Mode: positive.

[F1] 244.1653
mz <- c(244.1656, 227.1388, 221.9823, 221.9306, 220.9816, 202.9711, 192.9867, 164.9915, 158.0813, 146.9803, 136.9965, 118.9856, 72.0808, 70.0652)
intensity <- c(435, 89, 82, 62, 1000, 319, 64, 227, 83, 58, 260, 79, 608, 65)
Tentative composition C11H22N3O3+. This spectrum alone may not be enough to confirm it. Some main peaks are unassigned, so the spectrum may be mixed.
